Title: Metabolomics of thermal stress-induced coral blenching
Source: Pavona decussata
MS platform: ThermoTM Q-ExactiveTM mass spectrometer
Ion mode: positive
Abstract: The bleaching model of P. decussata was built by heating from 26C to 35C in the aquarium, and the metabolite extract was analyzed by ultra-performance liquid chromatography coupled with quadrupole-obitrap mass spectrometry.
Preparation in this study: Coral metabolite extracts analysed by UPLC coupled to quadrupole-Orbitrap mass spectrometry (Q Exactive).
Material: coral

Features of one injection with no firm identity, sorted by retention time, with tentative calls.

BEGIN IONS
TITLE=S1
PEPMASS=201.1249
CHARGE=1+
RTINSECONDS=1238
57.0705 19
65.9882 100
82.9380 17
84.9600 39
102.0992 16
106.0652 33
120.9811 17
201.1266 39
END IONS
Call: Composition C12H18NaO+; not identified further. This ion alone may not settle the call.

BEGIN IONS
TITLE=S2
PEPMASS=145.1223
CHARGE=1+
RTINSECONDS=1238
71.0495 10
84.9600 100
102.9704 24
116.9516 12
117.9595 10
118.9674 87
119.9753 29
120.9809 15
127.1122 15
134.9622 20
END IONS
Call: C8H17O2+; most likely C8H16O2 as [M+H]+. No structure assigned. Some main peaks are unassigned, so the spectrum may be mixed.

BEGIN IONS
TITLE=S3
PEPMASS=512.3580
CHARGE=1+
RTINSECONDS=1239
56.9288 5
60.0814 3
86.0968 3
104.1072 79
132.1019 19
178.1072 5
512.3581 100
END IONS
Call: Formula candidates: C28H50NO7+ (score 0.87, explains 82%). Assuming C28H50NO7+: peaks explained: 178.1072 C7H16NO4+, 132.1019 C6H14NO2+, 104.1072 C5H14NO+, 86.0968 C5H12N+.

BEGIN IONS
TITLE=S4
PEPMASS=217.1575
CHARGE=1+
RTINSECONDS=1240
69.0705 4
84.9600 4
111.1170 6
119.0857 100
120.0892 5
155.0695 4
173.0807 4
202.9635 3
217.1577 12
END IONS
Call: Small ions: 119.0857 C9H11+, 111.1170 C8H15+.

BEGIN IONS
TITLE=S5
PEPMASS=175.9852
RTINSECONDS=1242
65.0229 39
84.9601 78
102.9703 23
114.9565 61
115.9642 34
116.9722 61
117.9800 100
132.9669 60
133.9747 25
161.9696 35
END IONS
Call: Likely inorganic or metal-containing ion.

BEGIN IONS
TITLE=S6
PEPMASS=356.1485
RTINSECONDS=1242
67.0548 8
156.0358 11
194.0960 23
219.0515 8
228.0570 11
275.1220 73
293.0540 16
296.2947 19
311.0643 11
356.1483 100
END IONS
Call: Best ion formula, uncertain: C20H22NO5+. This spectrum alone may not be enough to confirm it.

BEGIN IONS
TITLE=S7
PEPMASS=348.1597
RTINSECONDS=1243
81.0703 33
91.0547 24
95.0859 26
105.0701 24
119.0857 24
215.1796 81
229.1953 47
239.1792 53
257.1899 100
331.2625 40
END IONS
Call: Small ions: 119.0857 C9H11+, 105.0701 C8H9+, 95.0859 C7H11+, 91.0547 C7H7+, 81.0703 C6H9+.

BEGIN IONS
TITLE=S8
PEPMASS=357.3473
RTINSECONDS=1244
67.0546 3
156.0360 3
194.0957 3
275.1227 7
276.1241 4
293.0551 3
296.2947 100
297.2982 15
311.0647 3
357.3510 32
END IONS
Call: C21H45N2O2+; most likely C21H44N2O2 as [M+H]+. No structure assigned.
Candidates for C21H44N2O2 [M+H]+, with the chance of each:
- 3-(hexadecanoylamino)-N,N-dimethylpropan-1-amine oxide, CCCCCCCCCCCCCCCC(=O)NCCC[N+](C)(C)[O-]: 0.43
- N-[3-(2-hydroxyethylamino)propyl]hexadecanamide, CCCCCCCCCCCCCCCC(=O)NCCCNCCO: 0.03
- none of these: 0.54
Assigned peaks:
- 357.3510 = C21H45N2O2+ (precursor)
- 296.2947 = C19H38NO+
